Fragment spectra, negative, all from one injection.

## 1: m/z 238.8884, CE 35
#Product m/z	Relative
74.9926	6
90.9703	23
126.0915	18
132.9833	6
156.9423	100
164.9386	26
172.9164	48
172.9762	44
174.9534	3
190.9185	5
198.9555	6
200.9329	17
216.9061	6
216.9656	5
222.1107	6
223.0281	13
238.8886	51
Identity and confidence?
Reads as inorganic or metal-containing ion. RT 14.4 min.

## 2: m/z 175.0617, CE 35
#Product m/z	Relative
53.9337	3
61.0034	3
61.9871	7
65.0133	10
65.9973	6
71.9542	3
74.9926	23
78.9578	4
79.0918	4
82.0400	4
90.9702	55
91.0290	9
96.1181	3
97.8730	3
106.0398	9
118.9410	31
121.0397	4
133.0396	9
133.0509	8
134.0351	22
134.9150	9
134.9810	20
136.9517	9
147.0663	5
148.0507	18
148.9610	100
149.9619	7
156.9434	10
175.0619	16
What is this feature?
Best ion formula, uncertain: C8H7N4O-. Much of the strong signal is not assigned to this ion. RT 14.4 min.

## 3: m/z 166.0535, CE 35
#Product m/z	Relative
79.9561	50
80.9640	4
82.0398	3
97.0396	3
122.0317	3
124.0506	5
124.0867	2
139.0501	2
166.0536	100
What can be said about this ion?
Unknown. RT 14.5 min.

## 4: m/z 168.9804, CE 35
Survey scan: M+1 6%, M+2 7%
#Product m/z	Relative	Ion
71.0127	83	C3H3O2- loss of H2O4S
80.9640	20	HO3S- loss of C3H4O3
87.0076	4	C3H3O3- loss of H2O3S
104.9268	3
142.0405	3
150.9698	77	C3H3O5S- loss of H2O
168.9805	100	precursor
Identity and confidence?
Likely 3-sulfolactic acid, O=C(O)C(O)CS(=O)(=O)O (C3H6O6S, [M-H]-). RT 14.5 min.
Possible structures for C3H6O6S [M-H]- (probability): 3-sulfolactic acid, O=C(O)C(O)CS(=O)(=O)O 0.77; not listed 0.23

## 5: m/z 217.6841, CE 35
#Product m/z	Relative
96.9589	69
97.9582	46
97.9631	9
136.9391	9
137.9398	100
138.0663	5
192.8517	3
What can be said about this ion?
Reads as inorganic or metal-containing ion. RT 14.6 min.

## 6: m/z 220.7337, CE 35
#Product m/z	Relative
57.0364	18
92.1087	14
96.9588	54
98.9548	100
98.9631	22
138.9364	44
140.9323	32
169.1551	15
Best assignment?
Reads as inorganic or metal-containing ion. The spectrum may be mixed. RT 14.7 min.

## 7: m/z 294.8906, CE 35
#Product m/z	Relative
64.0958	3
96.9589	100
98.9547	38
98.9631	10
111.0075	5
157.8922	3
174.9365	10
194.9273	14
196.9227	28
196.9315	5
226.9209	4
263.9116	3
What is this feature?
Reads as inorganic or metal-containing ion. RT 14.7 min.

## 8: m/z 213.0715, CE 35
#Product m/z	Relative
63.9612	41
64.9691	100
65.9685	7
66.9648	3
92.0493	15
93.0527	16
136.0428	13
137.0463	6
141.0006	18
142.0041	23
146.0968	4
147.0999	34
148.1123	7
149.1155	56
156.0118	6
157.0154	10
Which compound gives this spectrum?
Unknown. The spectrum may be mixed. RT 14.9 min.

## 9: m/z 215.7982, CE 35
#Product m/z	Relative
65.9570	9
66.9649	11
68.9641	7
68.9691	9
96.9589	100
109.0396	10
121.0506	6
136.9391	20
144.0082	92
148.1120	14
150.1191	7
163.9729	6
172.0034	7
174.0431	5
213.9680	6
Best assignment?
Unknown. RT 15.0 min.

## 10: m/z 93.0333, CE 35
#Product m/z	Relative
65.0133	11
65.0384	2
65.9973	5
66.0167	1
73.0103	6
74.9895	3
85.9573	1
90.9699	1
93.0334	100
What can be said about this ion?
Neutral losses: CO to 65.0384. By mass alone: 65.0384 C5H5-. RT 15.0 min.

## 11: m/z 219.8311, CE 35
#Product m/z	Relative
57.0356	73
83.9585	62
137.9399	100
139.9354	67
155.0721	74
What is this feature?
Reads as inorganic or metal-containing ion. The spectrum may be mixed. RT 15.0 min.

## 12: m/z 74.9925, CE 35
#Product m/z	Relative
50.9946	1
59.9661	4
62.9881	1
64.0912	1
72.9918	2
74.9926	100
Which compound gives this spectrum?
Reads as inorganic or metal-containing ion. A better scan would help confirm this. RT 15.1 min.

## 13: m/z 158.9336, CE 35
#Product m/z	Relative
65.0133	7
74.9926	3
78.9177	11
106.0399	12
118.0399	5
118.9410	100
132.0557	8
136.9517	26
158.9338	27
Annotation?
Not annotated. RT 15.3 min.

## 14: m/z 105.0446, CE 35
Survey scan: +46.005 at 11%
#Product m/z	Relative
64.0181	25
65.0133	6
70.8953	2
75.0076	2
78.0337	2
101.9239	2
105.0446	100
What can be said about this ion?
By mass alone: 78.0337 C5H4N-, 64.0181 C4H2N-. RT 15.4 min.

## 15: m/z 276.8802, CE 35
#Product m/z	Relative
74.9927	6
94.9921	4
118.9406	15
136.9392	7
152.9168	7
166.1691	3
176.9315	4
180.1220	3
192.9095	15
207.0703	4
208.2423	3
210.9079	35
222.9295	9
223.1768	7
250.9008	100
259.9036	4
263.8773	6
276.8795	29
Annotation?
Reads as inorganic or metal-containing ion. RT 15.5 min.

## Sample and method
MS platform: Q Exactive
Study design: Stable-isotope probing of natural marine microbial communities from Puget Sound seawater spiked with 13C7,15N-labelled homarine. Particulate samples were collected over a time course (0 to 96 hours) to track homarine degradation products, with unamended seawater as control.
Run details: treatment: 13C7,15N-labelled homarine; material: marine particulate matter on filter; time: 24 hours; setting: Puget Sound seawater, 8 m depth, summer; method: HILIC negative mode DDA; latitude and longitude as deposited: 48.15 N, 123.01 W; dose: 90 nM
Study: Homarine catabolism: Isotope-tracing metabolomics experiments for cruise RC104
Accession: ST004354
